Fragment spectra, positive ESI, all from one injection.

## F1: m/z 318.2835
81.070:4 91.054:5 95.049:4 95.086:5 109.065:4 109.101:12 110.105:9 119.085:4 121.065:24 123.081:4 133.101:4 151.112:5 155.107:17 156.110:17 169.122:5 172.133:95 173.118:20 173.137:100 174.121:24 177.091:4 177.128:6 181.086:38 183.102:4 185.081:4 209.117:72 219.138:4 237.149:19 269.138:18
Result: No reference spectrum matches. No confident formula. Small ions: 109.101 C8H13+, 95.086 C7H11+. Elutes at 8.1 min.

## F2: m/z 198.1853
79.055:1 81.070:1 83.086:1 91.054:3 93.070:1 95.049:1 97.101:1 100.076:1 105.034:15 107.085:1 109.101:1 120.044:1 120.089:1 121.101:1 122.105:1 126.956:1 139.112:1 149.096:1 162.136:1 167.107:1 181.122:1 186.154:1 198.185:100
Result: Ion formula C12H24NO+; adduct and structure open. Elutes at 8.2 min.

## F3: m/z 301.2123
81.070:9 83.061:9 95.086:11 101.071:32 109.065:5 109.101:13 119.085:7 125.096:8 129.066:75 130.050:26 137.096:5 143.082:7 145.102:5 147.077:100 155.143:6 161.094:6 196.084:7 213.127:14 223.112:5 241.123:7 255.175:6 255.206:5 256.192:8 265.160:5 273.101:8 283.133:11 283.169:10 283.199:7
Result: [M+H]+ of C15H28N2O4; probably Gln-C10:0, CCCCCCCCCC(=O)NC(CCC(N)=O)C(=O)O or a near isomer. Likely class: Carboxylic acids and derivatives. Estimated probability 0.80. Elutes at 8.2 min.
Possible structures for C15H28N2O4 [M+H]+ (probability): Gln-C10:0, CCCCCCCCCC(=O)NC(CCC(N)=O)C(=O)O (0.50); 2-amino-5-(decanoylamino)-5-oxopentanoic acid, CCCCCCCCCC(=O)NC(=O)CCC(N)C(=O)O (0.03); 2-(decanoylamino)-4-formamidobutanoic acid, CCCCCCCCCC(=O)NC(CCNC=O)C(=O)O (0.03); [(2S)-2,5-diamino-5-oxopentanoyl] decanoate, CCCCCCCCCC(=O)OC(=O)C(N)CCC(N)=O (0.03); none of these (0.41)

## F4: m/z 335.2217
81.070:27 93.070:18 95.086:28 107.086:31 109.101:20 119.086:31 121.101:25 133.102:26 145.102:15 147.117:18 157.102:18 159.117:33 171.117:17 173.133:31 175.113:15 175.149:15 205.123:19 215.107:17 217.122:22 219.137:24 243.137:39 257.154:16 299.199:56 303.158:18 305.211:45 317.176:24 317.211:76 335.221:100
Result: Ion C20H31O4+, likely [M+H]+ of C20H30O4; structure open. Estimated probability 0.79. Elutes at 8.2 min.

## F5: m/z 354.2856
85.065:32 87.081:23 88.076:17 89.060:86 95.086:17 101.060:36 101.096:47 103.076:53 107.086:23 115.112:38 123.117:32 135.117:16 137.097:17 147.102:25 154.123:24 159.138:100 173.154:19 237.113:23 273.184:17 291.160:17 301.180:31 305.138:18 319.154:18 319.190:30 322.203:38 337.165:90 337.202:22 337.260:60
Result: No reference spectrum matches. No confident formula. Losses from the precursor: NH3 to 337.260. Small ions: 103.076 C5H11O2+, 101.096 C6H13O+, 89.060 C4H9O2+. Commonly read as 89.060 (polyethylene glycol unit), though other structures fit. Elutes at 8.3 min.

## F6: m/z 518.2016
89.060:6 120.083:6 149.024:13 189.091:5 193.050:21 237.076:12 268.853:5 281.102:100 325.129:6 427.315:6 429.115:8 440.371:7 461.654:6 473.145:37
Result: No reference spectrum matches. Tentative formulas, best first: C26H32NO10+ (70% of fragment height). Losses from the precursor: C2H7N to 473.145. Small ions: 89.060 C4H9O2+. Elutes at 8.5 min.

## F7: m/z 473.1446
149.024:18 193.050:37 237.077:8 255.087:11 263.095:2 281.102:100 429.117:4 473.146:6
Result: Ion C24H25O10+, likely [M+H]+ of C24H24O10; structure open. Estimated probability 0.75. Elutes at 8.5 min.
Possible structures for C24H24O10 [M+H]+ (probability): O=C1OCCOCCOC(=O)c2ccc(cc2)C(=O)OCCOCCOC(=O)c2ccc1cc2 (0.18); O=C1OCCOCCOC(=O)c2ccccc2C(=O)OCCOCCOC(=O)c2ccccc21 (0.18); O=C1OCCOCCOC(=O)c2cccc(c2)C(=O)OCCOCCOC(=O)c2cccc1c2 (0.05); none of these (0.59)

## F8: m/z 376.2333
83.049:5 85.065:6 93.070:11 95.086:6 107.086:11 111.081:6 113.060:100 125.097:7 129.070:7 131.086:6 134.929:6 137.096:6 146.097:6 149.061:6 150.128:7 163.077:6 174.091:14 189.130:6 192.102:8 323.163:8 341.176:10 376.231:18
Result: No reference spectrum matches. Tentative formulas, best first: C18H34NO7+ (75% of fragment height). Small ions: 113.060 C6H9O2+, 107.086 C8H11+, 93.070 C7H9+. Elutes at 8.7 min.

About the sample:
Source given for the study: environmental samples
MS platform: Q Exactive
Study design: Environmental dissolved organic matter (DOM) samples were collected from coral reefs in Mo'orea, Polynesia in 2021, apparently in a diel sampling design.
Material: reef water dissolved organic matter
Setting: coral reef
Data set: Moorea2021 Diel PearlJam Recharge
Keywords: Coral reefs, DOM
